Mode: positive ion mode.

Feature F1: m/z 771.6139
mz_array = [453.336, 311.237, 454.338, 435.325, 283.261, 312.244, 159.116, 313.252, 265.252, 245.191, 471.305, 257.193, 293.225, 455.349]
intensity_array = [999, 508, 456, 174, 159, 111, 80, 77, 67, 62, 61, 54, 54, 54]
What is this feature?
Best ion formula, uncertain: C48H83O7+. This ion alone may not settle the call. Estimated probability 0.55. Observed at 7.4 min.
Peaks:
159.116 = C12H15+
265.252 = C18H33O+
311.237 = C22H31O+
312.244 = C22H32O+•
313.252 = C22H33O+
453.336 = C30H45O3+

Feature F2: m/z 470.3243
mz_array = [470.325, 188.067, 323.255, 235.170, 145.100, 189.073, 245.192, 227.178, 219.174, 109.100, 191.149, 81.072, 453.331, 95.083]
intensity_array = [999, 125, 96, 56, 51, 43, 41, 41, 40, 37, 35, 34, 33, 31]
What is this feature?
Best ion formula, uncertain: C27H45NNaO4+. Estimated probability 0.56. Observed at 7.4 min.
Peaks:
109.100 = C8H13+
188.067 = C9H11NNaO2+
219.174 = C15H23O+
235.170 = C15H23O2+
323.255 = C18H36NaO3+
470.325 = C27H45NNaO4+ (precursor)

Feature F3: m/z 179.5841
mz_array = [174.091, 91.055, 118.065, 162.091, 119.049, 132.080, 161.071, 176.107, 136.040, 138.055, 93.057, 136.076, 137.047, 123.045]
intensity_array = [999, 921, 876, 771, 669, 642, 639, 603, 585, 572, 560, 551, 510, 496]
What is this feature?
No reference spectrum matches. No confident formula. Observed at 0.4 min.

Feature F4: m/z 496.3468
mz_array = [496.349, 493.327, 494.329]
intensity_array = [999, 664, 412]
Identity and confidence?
Best ion formula, uncertain: C30H48NaO4+. What was isolated is the M+1 isotope of that ion. Observed at 8.0 min.

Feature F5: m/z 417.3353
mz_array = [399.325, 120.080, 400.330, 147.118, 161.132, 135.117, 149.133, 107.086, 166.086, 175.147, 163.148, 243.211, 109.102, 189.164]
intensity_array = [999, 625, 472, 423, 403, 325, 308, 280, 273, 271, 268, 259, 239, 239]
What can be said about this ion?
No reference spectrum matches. No confident formula. Losses from the precursor: H2O to 399.325. By mass alone: 163.148 C12H19+, 135.117 C10H15+, 120.080 C8H10N+, 109.102 C8H13+, 107.086 C8H11+. Observed at 6.8 min.

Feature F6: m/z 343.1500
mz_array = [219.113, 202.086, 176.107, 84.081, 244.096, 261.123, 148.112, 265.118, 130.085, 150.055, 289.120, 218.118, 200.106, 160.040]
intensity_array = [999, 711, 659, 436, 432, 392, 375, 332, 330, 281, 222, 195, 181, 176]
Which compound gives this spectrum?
Ion C15H23N2O7+, likely [M+H]+ of C15H22N2O7; structure open. Estimated probability 0.89. Observed at 0.8 min.
Peaks:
84.081 = C5H10N+
148.112 = C10H14N+
150.055 = C8H8NO2+
160.040 = C9H6NO2+
176.107 = C11H14NO+
200.106 = C13H14NO+
202.086 = C12H12NO2+
218.118 = C13H16NO2+
219.113 = C12H15N2O2+
244.096 = C14H14NO3+ (CH9NO4 lost)
261.123 = C14H17N2O3+ (CH6O4 lost)
265.118 = C13H17N2O4+ (C2H6O3 lost)
Candidates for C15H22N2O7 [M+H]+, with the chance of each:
13% NC(CCCCn1c(C(=O)O)ccc1C1OCC(O)C1O)C(=O)O (in silico)
87% something else

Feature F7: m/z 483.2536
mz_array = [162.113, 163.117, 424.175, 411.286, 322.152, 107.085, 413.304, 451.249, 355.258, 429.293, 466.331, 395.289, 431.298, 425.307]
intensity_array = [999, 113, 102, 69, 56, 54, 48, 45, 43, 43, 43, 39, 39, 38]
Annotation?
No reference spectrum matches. No confident formula. By mass alone: 162.113 C7H16NO3+, 107.085 C8H11+. Observed at 5.3 min.

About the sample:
Organism: Acinonyx jubatus
Instrument: maXis
Material: feces
Health: healthy
Method: C18 positive ESI maXis
Time: Day 7
Treatment: diet change to new meat diet
Study: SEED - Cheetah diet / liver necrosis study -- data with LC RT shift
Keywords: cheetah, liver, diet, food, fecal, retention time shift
